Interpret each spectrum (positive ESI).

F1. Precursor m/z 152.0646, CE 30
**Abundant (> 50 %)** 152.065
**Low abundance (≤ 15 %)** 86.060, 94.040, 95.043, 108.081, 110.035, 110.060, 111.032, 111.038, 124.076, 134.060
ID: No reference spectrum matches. No formula scored well.

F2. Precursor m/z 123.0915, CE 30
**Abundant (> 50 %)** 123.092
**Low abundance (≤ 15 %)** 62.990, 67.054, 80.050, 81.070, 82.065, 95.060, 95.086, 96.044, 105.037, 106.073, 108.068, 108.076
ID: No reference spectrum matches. No formula scored well. Neutral losses: C2H4 to 95.060. Low-mass fragments fit 95.086 C7H11+, 95.060 C5H7N2+, 82.065 C5H8N+, 81.070 C6H9+, 80.050 C5H6N+, 67.054 C5H7+.

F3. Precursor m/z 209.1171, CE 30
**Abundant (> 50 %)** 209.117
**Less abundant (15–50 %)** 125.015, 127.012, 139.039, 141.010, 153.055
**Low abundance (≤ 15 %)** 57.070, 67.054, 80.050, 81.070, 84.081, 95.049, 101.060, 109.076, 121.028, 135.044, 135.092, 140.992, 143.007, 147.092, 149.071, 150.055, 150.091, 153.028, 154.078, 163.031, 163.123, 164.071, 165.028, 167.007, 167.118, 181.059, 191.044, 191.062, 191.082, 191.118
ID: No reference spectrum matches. No formula scored well. Neutral losses: C4H8 to 153.055. Low-mass fragments fit 167.118 C9H15N2O+, 163.123 C10H15N2+, 153.055 C8H9O3+, 150.091 C9H12NO+, 147.092 C9H11N2+, 139.039 C7H7O3+, 135.092 C8H11N2+, 101.060 C5H9O2+, 95.049 C6H7O+, 84.081 C5H10N+, 81.070 C6H9+, 67.054 C5H7+, 57.070 C4H9+.

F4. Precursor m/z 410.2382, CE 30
**Abundant (> 50 %)** 100.112 [C6H14N+]
**Less abundant (15–50 %)** 410.238 [C18H36NO9+ precursor]
**Low abundance (≤ 15 %)** 83.086 [C6H11+], 226.850
ID: Tentative composition C18H36NO9+.
Possible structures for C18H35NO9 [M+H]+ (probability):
alpha-Fucp-(1->2)-FucpO[CH2]6NH2, CC1OC(OC2C(OCCCCCCN)OC(C)C(O)C2O)C(O)C(O)C1O (0.20)
something else (0.80)

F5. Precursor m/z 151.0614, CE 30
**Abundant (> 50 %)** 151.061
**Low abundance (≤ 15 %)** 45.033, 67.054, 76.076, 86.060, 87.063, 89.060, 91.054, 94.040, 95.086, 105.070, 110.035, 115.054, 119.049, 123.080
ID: Tentative composition C5H12NO2S+. What was isolated is the M+1 isotope of that ion.

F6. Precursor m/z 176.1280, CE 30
**Abundant (> 50 %)** 117.055 [C5H9O3+], 176.128 [C8H18NO3+ precursor]
**Less abundant (15–50 %)** 85.028 [C4H5O2+]
**Low abundance (≤ 15 %)** 43.018 [C2H3O+], 57.045, 60.081 [C3H10N+], 70.065, 70.073, 71.060, 71.068, 81.034 [C5H5O+], 89.048, 102.091 [C5H12NO+], 113.079, 130.065, 161.083
ID: Likely formula C8H18NO3 ([M]+, ion C8H18NO3+).
Possible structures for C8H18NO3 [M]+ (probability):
[(2R)-2-hydroxy-4-methoxy-4-oxobutyl]-trimethylazanium, COC(=O)CC(O)C[N+](C)(C)C (0.49)
something else (0.51)

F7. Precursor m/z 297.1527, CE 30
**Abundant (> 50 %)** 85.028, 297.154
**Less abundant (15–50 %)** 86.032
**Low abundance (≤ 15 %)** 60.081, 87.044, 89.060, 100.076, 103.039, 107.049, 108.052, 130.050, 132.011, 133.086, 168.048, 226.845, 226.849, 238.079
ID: Composition C15H22NO5+; not identified further. What was isolated is the M+1 isotope of that ion.

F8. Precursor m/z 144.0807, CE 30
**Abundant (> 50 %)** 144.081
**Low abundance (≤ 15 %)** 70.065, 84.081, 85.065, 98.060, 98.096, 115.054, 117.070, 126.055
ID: Composition C10H10N+; not identified further.

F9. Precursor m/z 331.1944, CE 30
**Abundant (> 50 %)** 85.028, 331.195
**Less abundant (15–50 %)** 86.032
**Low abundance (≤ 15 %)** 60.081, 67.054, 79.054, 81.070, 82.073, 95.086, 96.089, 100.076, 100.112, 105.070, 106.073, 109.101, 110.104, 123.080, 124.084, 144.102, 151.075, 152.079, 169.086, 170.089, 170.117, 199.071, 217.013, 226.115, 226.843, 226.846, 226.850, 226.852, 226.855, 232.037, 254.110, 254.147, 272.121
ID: Probably CAR 9:2;O2, C16H27NO6, as [M+H]+. What was isolated is the M+1 isotope of that ion.

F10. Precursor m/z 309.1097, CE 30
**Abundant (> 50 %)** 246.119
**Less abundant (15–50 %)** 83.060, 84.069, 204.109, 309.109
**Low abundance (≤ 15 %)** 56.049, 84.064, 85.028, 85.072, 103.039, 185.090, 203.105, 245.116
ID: Composition C14H22KO5+; not identified further. Another ion of the same compound would help confirm this. Much of the strong signal is not assigned to this ion.

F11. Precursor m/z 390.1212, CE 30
**Abundant (> 50 %)** 85.028 [C4H5O2+], 310.165 [C16H24NO5+]
**Less abundant (15–50 %)** 149.060 [C9H9O2+], 390.122 [C16H24NO8S+ precursor]
**Low abundance (≤ 15 %)** 60.081 [C3H10N+], 121.065 [C8H9O+], 144.102 [C7H14NO2+], 147.117 [C11H15+], 193.122 [C12H17O2+], 226.853, 251.091 [C13H15O5+]
ID: Likely formula C16H23NO8S ([M+H]+, ion C16H24NO8S+).
Possible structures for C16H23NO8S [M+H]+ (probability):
C[N+](C)(C)CC(CC(=O)[O-])OC(=O)CCc1cccc(OS(=O)(=O)O)c1 (in silico) (0.16)
something else (0.84)

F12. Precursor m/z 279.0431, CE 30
**Abundant (> 50 %)** 199.086 [C12H11N2O+]
**Less abundant (15–50 %)** 279.043 [C12H11N2O4S+ precursor]
**Low abundance (≤ 15 %)** 165.091
ID: Likely formula C12H10N2O4S ([M+H]+, ion C12H11N2O4S+).
Possible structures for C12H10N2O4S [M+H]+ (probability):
(1-methyl-9H-pyrido[3,4-b]indol-7-yl) hydrogen sulfate, Cc1nccc2c1[nH]c1cc(OS(=O)(=O)O)ccc12 (0.48)
Cc1[nH]ccc2c1[nH]c1cc(=O)c(S(=O)(=O)O)cc12 (0.05)
something else (0.47)

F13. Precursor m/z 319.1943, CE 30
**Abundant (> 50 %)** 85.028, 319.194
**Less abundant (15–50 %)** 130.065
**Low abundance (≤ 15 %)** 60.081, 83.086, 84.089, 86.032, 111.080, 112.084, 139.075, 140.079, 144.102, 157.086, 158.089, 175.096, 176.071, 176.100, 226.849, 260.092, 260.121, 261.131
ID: A weak lead: CAR 8:1;O2, C15H27NO6, [M+H]+. What was isolated is the M+1 isotope of that ion.

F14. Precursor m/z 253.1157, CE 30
**Abundant (> 50 %)** 253.116 [C10H18N2NaO4+ precursor]
**Less abundant (15–50 %)** 165.100 [C7H14N2NaO+]
**Low abundance (≤ 15 %)** 70.065 [C4H8N+], 81.045 [C4H5N2+], 81.070 [C6H9+], 84.081 [C5H10N+], 85.028 [C4H5O2+], 89.060 [C4H9O2+], 95.086 [C7H11+], 100.076 [C5H10NO+], 103.039 [C4H7O3+], 122.071, 123.080 [C8H11O+], 124.087, 148.087, 148.112, 166.084 [C7H13NNaO2+], 169.134, 194.092, 210.121, 211.105 [C8H16N2NaO3+], 211.123, 221.036, 225.171, 226.841, 226.845, 226.849, 226.856, 235.106 [C10H16N2NaO3+]
ID: Tentative composition C10H18N2NaO4+.

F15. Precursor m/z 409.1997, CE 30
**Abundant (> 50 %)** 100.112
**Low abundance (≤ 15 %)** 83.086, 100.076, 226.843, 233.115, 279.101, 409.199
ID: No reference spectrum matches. Ranked ion formulas (unconfirmed): C17H33N2O7S+ (71% of fragment height). Low-mass fragments fit 100.112 C6H14N+, 83.086 C6H11+.
